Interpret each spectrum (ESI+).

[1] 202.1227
[102.0919,1]; [145.0891,1]; [173.0841,1]; [174.0916,43] = C11H12NO+ loss of C2H4; [175.0952,4]; [202.1230,100] = precursor
Which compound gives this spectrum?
[M+H]+ of C13H15NO; best candidate, uncertain: 6-ethoxy-2,4-dimethylquinoline, CCOc1ccc2nc(C)cc(C)c2c1. Confidence 0.67. RT = 10.3 min.
Structure candidates for C13H15NO [M+H]+, most likely first: 6-ethoxy-2,4-dimethylquinoline, CCOc1ccc2nc(C)cc(C)c2c1, p=67%; none of these, p=33%

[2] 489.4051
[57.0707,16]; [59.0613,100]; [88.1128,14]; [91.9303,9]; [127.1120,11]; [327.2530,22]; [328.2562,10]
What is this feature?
By mass alone: 88.1128 C5H14N+, 59.0613 C2H7N2+, 57.0707 C4H9+. RT = 10.4 min

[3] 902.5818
[67.0551,14] = C5H7+; [69.0706,14] = C5H9+; [79.0551,15] = C6H7+; [81.0706,21] = C6H9+; [83.0861,5] = C6H11+; [86.0971,12]; [91.0548,17] = C7H7+; [91.9331,4]; [93.0706,7] = C7H9+; [95.0863,20] = C7H11+; [105.0705,5] = C8H9+; [107.0860,5] = C8H11+; [109.1017,5] = C8H13+; [119.0858,7] = C9H11+; [121.1018,4]; [125.0002,5] = C2H6O4P+; [184.0739,64]; [185.0782,5]; [203.1801,3]; [221.1485,3]; [256.0096,4]; [293.0168,4]; [335.3601,4]; [339.2895,22] = C21H39O3+; [346.2404,3]; [625.5211,100]; [626.5216,33]; [821.0936,5]
Which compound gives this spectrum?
Ion formula probably C47H85NO13P+. A better scan would help confirm this. Confidence 0.55. RT = 10.4 min

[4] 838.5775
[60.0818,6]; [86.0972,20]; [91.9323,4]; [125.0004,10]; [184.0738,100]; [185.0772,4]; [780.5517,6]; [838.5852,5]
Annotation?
By mass alone: 86.0972 C5H12N+, 60.0818 C3H10N+. RT = 10.5 min

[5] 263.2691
[86.0972,13] = C5H12N+ loss of C9H23NO2; [132.1387,100] = C7H18NO+ loss of C7H17NO; [133.1421,5]; [219.1750,12]
Which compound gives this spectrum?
Ion formula probably C14H35N2O2+. Confidence 0.78. RT = 10.5 min

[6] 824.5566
[60.0817,3]; [86.0972,18] = C5H12N+; [125.0002,10]; [184.0737,100]; [185.0775,3]; [756.5554,3]; [788.5817,4]; [824.5579,5] = precursor
What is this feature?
Likely the lipid PC 36:2 (C44H84NO8P, [M+K]+). This ion alone may not settle the call. Confidence 0.74. RT = 10.5 min

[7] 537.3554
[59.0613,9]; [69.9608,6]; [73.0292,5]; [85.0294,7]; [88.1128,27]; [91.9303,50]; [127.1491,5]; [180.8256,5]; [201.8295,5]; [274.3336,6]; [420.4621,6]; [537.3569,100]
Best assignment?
Ion formula probably C29H54KO6+. This ion alone may not settle the call. RT = 10.5 min

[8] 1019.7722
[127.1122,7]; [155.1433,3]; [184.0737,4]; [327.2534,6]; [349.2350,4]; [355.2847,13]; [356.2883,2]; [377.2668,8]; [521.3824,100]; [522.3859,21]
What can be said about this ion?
The ion is C58H108NaO12+. Much of the strong signal is not assigned to this ion. RT = 10.5 min

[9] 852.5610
[63.9456,5]; [67.0551,19] = C5H7+; [69.0707,7] = C5H9+; [71.0865,13] = C5H11+; [79.0551,3]; [81.0707,22] = C6H9+; [83.0863,10] = C6H11+; [85.1023,9] = C6H13+; [86.0972,16]; [91.0551,3]; [91.9301,6]; [93.0708,5] = C7H9+; [95.0863,26] = C7H11+; [97.1021,2]; [109.1017,11] = C8H13+; [123.1175,6] = C9H15+; [125.0006,9] = C2H6O4P+; [137.1327,3]; [146.9824,2]; [184.0739,62]; [185.0779,7]; [263.2362,3]; [575.4121,2]; [575.5047,100] = C37H67O4+; [575.5985,2]; [576.5071,28]; [852.5564,2] = precursor
Identity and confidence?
Ion formula probably C43H83NO13P+. A better scan would help confirm this. Confidence 0.84. RT = 10.6 min

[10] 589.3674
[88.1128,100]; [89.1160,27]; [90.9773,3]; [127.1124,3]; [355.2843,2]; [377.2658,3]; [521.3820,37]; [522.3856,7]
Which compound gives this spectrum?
Formula candidates: C33H53N2O5S+ (score 0.11, explains 72%). By mass alone: 88.1128 C5H14N+. RT = 10.6 min

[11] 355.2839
[57.0708,84] = C4H9+; [58.0741,2]; [59.0500,27] = C3H7O+; [67.0552,15] = C5H7+; [69.0707,2]; [71.0864,38] = C5H11+; [81.0707,19] = C6H9+; [83.0864,2]; [85.1019,21] = C6H13+; [87.0447,8] = C4H7O2+; [91.9288,7]; [95.0862,26] = C7H11+; [103.0760,85] = C5H11O2+; [104.0795,12]; [109.1018,12] = C8H13+; [127.1122,35] = C8H15O+; [137.1327,3]; [155.1434,25] = C10H19O+; [175.1333,5] = C9H19O3+ loss of C12H20O; [355.2848,100] = precursor
What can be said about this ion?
The ion is C21H39O4+. A better scan would help confirm this. Confidence 0.96. RT = 10.6 min

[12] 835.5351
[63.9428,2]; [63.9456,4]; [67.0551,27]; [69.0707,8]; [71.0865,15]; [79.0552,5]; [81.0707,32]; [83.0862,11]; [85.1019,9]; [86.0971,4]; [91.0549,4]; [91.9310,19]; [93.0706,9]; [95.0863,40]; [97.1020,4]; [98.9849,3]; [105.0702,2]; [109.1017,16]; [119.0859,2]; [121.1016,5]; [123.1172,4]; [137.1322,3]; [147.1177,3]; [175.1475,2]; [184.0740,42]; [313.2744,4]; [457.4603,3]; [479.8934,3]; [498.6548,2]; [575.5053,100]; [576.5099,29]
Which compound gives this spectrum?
By mass alone: 109.1017 C8H13+, 95.0863 C7H11+, 93.0706 C7H9+, 85.1019 C6H13+, 83.0862 C6H11+, 81.0707 C6H9+, 71.0865 C5H11+, 69.0707 C5H9+, 67.0551 C5H7+. RT = 10.6 min

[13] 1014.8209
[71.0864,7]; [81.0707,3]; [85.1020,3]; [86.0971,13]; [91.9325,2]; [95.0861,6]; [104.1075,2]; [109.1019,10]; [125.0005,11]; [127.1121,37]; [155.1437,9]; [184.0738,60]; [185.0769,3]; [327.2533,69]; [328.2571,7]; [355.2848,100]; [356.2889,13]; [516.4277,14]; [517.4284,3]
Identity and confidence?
By mass alone: 109.1019 C8H13+, 95.0861 C7H11+, 86.0971 C5H12N+, 71.0864 C5H11+. RT = 10.6 min

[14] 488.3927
[57.0708,60] = C4H9+; [59.0613,21]; [67.0551,10] = C5H7+; [69.0708,4]; [73.0293,4]; [81.0708,3]; [83.0864,3]; [85.1019,4]; [91.9330,21]; [109.1016,9] = C8H13+; [118.1237,4]; [127.1120,50] = C8H15O+; [151.0758,4]; [165.0914,13] = C10H13O2+; [177.0915,4]; [179.0717,3]; [187.9107,3]; [203.1073,12] = C13H15O2+; [327.2533,100] = C19H35O4+ loss of C8H19NO2; [328.2566,11]; [329.9792,2]; [346.3418,3]
Which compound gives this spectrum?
Ion formula probably C27H54NO6+. RT = 10.7 min

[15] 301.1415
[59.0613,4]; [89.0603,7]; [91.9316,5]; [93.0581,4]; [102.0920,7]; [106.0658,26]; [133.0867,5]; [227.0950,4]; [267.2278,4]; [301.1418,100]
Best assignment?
By mass alone: 106.0658 C7H8N+, 89.0603 C4H9O2+, 59.0613 C2H7N2+. RT = 10.7 min

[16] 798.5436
[59.0612,4]; [60.0816,4] = C3H10N+; [86.0972,15] = C5H12N+; [91.9297,6]; [125.0002,11]; [184.0737,100]; [185.0769,6]; [521.3815,4]; [798.5469,12] = precursor
Identity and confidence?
Ion formula probably C42H82KNO8P+. This ion alone may not settle the call. Confidence 0.55. RT = 10.7 min

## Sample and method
Organism: Homo sapiens
MS platform: Q-Exactive
Preparation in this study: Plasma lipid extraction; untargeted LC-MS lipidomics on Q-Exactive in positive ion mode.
Method: positive mode LC-MS, Q-Exactive
Material: plasma
Clinical group: early-stage lung cancer
Title: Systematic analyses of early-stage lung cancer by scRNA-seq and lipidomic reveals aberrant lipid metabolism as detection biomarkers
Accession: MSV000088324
